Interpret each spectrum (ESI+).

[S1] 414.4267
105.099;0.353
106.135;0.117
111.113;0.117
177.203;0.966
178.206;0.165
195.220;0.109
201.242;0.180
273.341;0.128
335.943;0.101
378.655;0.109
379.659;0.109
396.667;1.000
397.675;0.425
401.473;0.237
Ion formula probably C26H56NO2+. This scan alone may not settle the call. Some main peaks are unassigned, so the spectrum may be mixed. tR 464 s.

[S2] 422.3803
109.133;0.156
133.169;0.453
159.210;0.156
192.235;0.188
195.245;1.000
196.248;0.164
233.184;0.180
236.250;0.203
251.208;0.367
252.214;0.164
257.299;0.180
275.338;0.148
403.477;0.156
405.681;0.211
Ion formula probably C23H52NO5+. This scan alone may not settle the call. Some main peaks are unassigned, so the spectrum may be mixed. tR 464 s.

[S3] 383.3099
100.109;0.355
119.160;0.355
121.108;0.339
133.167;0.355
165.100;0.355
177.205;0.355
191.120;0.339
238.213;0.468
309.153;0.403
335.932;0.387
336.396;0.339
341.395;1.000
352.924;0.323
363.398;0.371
Ion formula probably C21H44NaO4+. Another ion of the same compound would help confirm this. Some main peaks are unassigned, so the spectrum may be mixed. tR 465 s.

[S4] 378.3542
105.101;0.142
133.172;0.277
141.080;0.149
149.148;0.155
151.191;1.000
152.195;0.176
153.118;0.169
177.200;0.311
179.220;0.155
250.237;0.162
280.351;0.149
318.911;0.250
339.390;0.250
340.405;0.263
Ion formula probably C21H48NO4+. This scan alone may not settle the call. Some main peaks are unassigned, so the spectrum may be mixed. tR 465 s.

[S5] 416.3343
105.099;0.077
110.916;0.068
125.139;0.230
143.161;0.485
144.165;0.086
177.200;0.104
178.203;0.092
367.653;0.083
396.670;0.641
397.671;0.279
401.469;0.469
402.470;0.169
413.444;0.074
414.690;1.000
Ion formula probably C23H46NO5+. This scan alone may not settle the call. Some main peaks are unassigned, so the spectrum may be mixed. tR 465 s.

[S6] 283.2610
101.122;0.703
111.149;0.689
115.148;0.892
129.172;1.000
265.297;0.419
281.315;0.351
Composition C18H35O2+; not identified further. This scan alone may not settle the call. Some main peaks are unassigned, so the spectrum may be mixed. tR 466 s.

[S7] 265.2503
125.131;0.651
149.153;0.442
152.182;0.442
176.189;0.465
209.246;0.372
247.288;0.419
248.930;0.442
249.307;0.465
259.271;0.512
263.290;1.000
Composition C18H33O+; not identified further. This scan alone may not settle the call. Some main peaks are unassigned, so the spectrum may be mixed. tR 466 s.

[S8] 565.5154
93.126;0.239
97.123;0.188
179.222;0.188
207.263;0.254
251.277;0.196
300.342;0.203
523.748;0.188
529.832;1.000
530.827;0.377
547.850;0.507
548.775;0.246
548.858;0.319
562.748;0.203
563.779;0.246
Ion formula probably C36H69O4+. This scan alone may not settle the call. Some main peaks are unassigned, so the spectrum may be mixed. tR 466 s.

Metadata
Species: Homo sapiens
Acquired on: maXis
Material: skin swab
Study: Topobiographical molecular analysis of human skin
